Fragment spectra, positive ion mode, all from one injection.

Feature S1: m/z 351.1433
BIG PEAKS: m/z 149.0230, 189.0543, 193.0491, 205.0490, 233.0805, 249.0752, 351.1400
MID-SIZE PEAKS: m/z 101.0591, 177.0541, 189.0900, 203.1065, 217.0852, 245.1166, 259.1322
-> Tentative formulas, best first: C18H23O7+ (score 0.86, explains 84%). The first would be C18H22O7 as [M+H]+. If C18H23O7+: assigned ions: 259.1322 C16H19O3+, 249.0752 C13H13O5+, 245.1166 C15H17O3+, 233.0805 C13H13O4+, 217.0852 C13H13O3+, 205.0490 C11H9O4+, 203.1065 C13H15O2+, 193.0491 C10H9O4+, 189.0900 C12H13O2+, 189.0543 C11H9O3+, 177.0541 C10H9O3+, 149.0230 C8H5O3+, 101.0591 C5H9O2+. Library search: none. Eluted at 622 s.

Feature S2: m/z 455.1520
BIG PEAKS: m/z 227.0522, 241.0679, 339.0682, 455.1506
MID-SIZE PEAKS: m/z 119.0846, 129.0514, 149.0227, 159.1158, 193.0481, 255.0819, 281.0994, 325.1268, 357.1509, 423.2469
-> Tentative composition C19H28NaO11+. This ion alone may not settle the call. Confidence 0.54. Eluted at 674 s.
Fragment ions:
  455.1506 precursor
  357.1509 C15H26NaO8+
  339.0682 C13H16NaO9+
  325.1268 C16H21O7+
  281.0994 C12H18NaO6+
  241.0679 C9H14NaO6+
  227.0522 C8H12NaO6+
  193.0481 C10H9O4+
  159.1158 C12H15+
  149.0227 C8H5O3+
  129.0514 C4H10NaO3+
  119.0846 C9H11+

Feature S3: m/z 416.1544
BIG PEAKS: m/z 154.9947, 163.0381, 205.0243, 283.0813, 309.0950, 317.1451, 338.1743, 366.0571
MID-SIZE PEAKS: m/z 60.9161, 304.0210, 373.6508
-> Tentative composition C18H26NO10+. Eluted at 758 s.

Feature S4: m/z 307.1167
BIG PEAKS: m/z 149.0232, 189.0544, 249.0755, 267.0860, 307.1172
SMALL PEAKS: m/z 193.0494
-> Tentative composition C16H19O6+. Confidence 0.72. Eluted at 778 s.
Fragment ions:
  307.1172 precursor
  267.0860 C13H15O6+
  249.0755 C13H13O5+
  189.0544 C11H9O3+
  149.0232 C8H5O3+

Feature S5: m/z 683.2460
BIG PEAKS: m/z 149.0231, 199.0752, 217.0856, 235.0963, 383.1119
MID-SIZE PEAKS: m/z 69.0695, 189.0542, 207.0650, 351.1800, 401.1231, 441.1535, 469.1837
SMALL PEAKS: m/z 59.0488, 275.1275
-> By mass alone: 69.0695 C5H9+. Tentative formulas, best first: C39H39O11+ (score 0.10, explains 92%). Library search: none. Eluted at 1060 s.

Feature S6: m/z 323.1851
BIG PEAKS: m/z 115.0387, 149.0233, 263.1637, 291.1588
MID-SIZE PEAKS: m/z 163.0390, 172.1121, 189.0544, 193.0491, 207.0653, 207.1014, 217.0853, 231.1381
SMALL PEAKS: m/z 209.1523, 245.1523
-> Ion C18H27O5+, likely [M+H]+ of C18H26O5; structure open. Confidence 0.89. Eluted at 1084 s.
Fragment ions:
  291.1588 C17H23O4+
  263.1637 C16H23O3+
  245.1523 C16H21O2+
  231.1381 C15H19O2+
  207.1014 C12H15O3+
  207.0653 C11H11O4+
  193.0491 C10H9O4+
  163.0390 C9H7O3+
  149.0233 C8H5O3+
  115.0387 C5H7O3+

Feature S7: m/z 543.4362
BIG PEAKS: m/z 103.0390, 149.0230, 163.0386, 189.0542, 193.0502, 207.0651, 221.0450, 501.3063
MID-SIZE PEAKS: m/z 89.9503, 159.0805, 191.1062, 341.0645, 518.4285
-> Tentative composition C30H59N2O6+. This ion alone may not settle the call. Confidence 0.60. Eluted at 1090 s.
Fragment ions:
  207.0651 C11H11O4+
  191.1062 C12H15O2+
  189.0542 C11H9O3+
  163.0386 C9H7O3+
  159.0805 C11H11O+
  149.0230 C8H5O3+
  103.0390 C4H7O3+

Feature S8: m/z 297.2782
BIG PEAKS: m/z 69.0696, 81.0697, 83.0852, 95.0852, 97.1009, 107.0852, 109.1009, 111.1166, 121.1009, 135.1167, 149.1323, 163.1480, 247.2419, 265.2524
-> Tentatively the lipid FA 18:1 methyl ester (C19H36O2, [M+H]+). Confidence 0.64. Eluted at 1251 s.
Fragment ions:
  265.2524 C18H33O+
  247.2419 C18H31+
  163.1480 C12H19+
  149.1323 C11H17+
  135.1167 C10H15+
  121.1009 C9H13+
  111.1166 C8H15+
  109.1009 C8H13+
  107.0852 C8H11+
  97.1009 C7H13+
  95.0852 C7H11+
  83.0852 C6H11+
  81.0697 C6H9+
  69.0696 C5H9+

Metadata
Source given for the study: environmental samples
Acquired on: Q Exactive
Preparation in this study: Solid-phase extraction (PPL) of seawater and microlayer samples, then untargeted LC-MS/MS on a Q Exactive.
This injection: material: dissolved organic matter; setting: seaspray mesocosm; extract: solid-phase extraction (PPL)
Dataset: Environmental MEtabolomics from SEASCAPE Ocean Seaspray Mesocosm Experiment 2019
Tags: Environmental Metabolomics, Seaspray Aerosol, DOM, Dissolved Organic Matter, Exometabolome
